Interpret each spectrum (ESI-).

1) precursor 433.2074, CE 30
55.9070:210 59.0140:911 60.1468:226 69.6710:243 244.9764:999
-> Tentative composition C20H33O10-. Much of the strong signal is not assigned to this ion. The spectrum may be mixed. It comes off at 1228 s.

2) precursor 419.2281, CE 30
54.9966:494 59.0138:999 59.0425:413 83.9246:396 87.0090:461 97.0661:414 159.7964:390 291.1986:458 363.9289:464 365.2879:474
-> Tentative composition C20H35O9-. Much of the strong signal is not assigned to this ion. The spectrum may be mixed. It comes off at 1228 s.

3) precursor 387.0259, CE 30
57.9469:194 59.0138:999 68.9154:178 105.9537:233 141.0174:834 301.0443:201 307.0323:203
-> Likely salt cluster ion: C10H15O10Na4-. This scan alone may not settle the call. (p = 0.79) The spectrum may be mixed. It comes off at 1228 s.

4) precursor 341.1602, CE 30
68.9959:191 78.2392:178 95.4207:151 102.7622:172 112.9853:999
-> Tentative composition C17H25O7-. Another ion of the same compound would help confirm this. Much of the strong signal is not assigned to this ion. The spectrum may be mixed. It comes off at 1228 s.

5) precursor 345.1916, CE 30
59.0138:999[C2H3O2-] 87.0087:395[C3H3O3-] 97.0664:211[C6H9O-] 125.9850:195 143.0722:230[C7H11O3-] 202.9683:184 240.1900:202 254.2787:198 330.9096:227
-> Composition C17H29O7-; not identified further. This scan alone may not settle the call. (p = 0.92) The spectrum may be mixed. It comes off at 1228 s.

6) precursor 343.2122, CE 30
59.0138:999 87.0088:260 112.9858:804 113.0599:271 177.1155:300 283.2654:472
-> Tentative composition C18H31O6-. This scan alone may not settle the call. Much of the strong signal is not assigned to this ion. The spectrum may be mixed. It comes off at 1228 s.

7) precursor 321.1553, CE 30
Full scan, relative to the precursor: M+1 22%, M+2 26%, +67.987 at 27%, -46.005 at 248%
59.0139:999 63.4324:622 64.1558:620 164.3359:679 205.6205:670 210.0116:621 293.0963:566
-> Tentative composition C14H25O8-. This scan alone may not settle the call. Much of the strong signal is not assigned to this ion. It comes off at 1228 s.

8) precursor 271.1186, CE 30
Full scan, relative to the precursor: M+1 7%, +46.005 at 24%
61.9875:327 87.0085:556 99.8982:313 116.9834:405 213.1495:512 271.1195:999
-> Composition C13H19O6-; not identified further. This scan alone may not settle the call. It comes off at 1229 s.

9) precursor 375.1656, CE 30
59.0138:999[C2H3O2-] 68.0524:240 69.9518:214 213.9963:206
-> Tentative composition C17H27O9-. (p = 0.75) The spectrum may be mixed. It comes off at 1229 s.

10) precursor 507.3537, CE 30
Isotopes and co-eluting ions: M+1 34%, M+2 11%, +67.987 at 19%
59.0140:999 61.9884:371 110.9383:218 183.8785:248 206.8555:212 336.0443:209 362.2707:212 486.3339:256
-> Formula candidates: C27H47N4O5-, score 0.08. It comes off at 1229 s.

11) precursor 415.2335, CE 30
54.5115:199 59.0137:999[C2H3O2-] 66.0849:268 184.9550:204
-> Tentative composition C21H35O8-. (p = 0.64) The spectrum may be mixed. It comes off at 1230 s.

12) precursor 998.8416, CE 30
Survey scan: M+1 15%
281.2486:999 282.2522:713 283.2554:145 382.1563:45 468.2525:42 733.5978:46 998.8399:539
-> Tentatively CCCCCCC=CCCCCCCCCCC(=O)OC(COCCCCCCCCCCCCCCCCCCCCCC)COP(=O)(O)OCCNC(=O)CCCCCCCCCCCCC or a related isomer (C59H116NO8P, [M-H]-). Likely class: Glycerophospholipids. What was isolated is the M+2 isotope of that ion. (p = 0.51). It comes off at 1230 s.

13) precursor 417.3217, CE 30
59.0138:999[C2H3O2-] 67.7681:81 145.3886:82 171.0547:85 205.9232:88
-> Composition C23H45O6-; not identified further. (p = 0.95) The spectrum may be mixed. It comes off at 1230 s.

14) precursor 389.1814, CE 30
59.0138:999[C2H3O2-]
-> Tentative composition C18H29O9-. (p = 0.67) The spectrum may be mixed. It comes off at 1230 s.

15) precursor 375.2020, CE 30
59.0139:999[C2H3O2-] 87.0088:308[C3H3O3-] 123.0265:319 146.0136:245 318.2445:314
-> Tentative composition C18H31O8-. (p = 0.90) The spectrum may be mixed. It comes off at 1231 s.

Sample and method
Source: Caenorhabditis elegans
Mass spectrometer: Thermo Orbitrap ID-X Tribrid
Study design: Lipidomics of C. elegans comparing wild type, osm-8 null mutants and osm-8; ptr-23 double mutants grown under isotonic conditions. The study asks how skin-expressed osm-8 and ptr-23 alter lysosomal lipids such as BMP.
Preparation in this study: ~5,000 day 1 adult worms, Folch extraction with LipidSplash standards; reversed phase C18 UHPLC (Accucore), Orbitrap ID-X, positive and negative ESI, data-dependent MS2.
Run details: genotype: osm-8(dr170) mutant; material: whole worms (day 1 adults); medium: NGM plates with OP50, 51 mM NaCl; time: day 1 adult; method: negative mode lipidomics, C18
Title: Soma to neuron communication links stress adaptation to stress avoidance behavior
